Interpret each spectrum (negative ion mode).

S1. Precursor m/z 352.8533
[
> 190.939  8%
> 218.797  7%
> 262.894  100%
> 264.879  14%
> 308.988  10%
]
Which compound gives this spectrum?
Reads as inorganic or metal-containing ion. Eluted at 342 s. Collision energy 35.

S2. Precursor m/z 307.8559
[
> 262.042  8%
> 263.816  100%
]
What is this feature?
Reads as inorganic or metal-containing ion. Eluted at 342 s. Collision energy 35.

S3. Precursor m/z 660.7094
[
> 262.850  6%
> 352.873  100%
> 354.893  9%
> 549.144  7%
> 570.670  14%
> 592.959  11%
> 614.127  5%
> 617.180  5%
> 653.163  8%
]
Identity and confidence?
Reads as inorganic or metal-containing ion. Eluted at 343 s. Collision energy 35.

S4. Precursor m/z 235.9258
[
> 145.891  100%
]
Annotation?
Reads as inorganic or metal-containing ion. This scan alone may not settle the call. The spectrum may be mixed. Eluted at 345 s. Collision energy 35.

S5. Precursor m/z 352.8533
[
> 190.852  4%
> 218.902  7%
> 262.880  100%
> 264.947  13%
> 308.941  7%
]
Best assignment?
Reads as inorganic or metal-containing ion. This scan alone may not settle the call. Eluted at 345 s. Collision energy 35.

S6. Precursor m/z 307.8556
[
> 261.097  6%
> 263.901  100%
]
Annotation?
Reads as inorganic or metal-containing ion. Eluted at 346 s. Collision energy 35.

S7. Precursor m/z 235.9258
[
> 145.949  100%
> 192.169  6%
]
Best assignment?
Reads as inorganic or metal-containing ion. Eluted at 348 s. Collision energy 35.

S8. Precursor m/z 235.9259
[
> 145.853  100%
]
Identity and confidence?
Reads as inorganic or metal-containing ion. Eluted at 352 s. Collision energy 35.

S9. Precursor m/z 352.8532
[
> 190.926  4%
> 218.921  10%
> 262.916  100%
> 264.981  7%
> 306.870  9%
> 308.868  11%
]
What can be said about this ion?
Reads as inorganic or metal-containing ion. Eluted at 352 s. Collision energy 35.

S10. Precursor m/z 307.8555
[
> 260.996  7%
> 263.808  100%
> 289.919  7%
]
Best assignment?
Reads as inorganic or metal-containing ion. Eluted at 353 s. Collision energy 35.

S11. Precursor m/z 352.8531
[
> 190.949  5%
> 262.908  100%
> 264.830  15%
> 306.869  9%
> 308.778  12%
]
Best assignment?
Reads as inorganic or metal-containing ion. Eluted at 356 s. Collision energy 35.

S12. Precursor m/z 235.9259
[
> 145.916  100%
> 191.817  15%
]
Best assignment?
Reads as inorganic or metal-containing ion. Eluted at 363 s. Collision energy 35.

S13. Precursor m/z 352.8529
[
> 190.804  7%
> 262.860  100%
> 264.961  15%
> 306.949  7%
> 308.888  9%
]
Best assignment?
Reads as inorganic or metal-containing ion. Eluted at 363 s. Collision energy 35.

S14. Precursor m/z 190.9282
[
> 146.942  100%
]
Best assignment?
Reads as inorganic or metal-containing ion. The spectrum may be mixed. Eluted at 364 s. Collision energy 35.

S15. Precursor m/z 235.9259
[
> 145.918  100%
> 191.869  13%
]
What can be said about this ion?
Reads as inorganic or metal-containing ion. Eluted at 367 s. Collision energy 35.

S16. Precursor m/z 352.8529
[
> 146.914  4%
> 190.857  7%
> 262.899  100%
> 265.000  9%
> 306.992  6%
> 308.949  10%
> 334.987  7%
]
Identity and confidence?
Reads as inorganic or metal-containing ion. This scan alone may not settle the call. Eluted at 367 s. Collision energy 35.

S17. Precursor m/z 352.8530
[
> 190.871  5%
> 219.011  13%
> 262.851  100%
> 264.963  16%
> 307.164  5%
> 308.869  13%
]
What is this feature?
Reads as inorganic or metal-containing ion. This scan alone may not settle the call. Eluted at 371 s. Collision energy 35.

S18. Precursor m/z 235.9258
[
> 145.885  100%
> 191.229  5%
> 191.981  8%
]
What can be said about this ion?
Reads as inorganic or metal-containing ion. Eluted at 374 s. Collision energy 35.

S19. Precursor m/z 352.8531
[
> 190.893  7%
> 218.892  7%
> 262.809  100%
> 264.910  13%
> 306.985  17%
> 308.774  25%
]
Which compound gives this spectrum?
Reads as inorganic or metal-containing ion. Eluted at 375 s. Collision energy 35.

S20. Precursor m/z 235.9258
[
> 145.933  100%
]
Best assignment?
Reads as inorganic or metal-containing ion. This scan alone may not settle the call. Eluted at 378 s. Collision energy 35.

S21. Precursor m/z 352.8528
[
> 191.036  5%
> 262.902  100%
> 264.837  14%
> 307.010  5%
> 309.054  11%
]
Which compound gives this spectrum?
Reads as inorganic or metal-containing ion. Eluted at 378 s. Collision energy 35.

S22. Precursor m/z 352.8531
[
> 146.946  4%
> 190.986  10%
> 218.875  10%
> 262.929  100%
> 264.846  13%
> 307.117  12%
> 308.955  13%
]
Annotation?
Reads as inorganic or metal-containing ion. Eluted at 382 s. Collision energy 35.

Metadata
Listed for the study as a whole: Petroselinum crispum, blank sample
Instrument: LTQ-FT (Thermo Fisher Scientific)
This injection: treatment: cultivation shelf grown; cultivar: Paramount; tissue: shoot; organism: Petroselinum crispum
Study: LC-MS analysis of parsley
Repository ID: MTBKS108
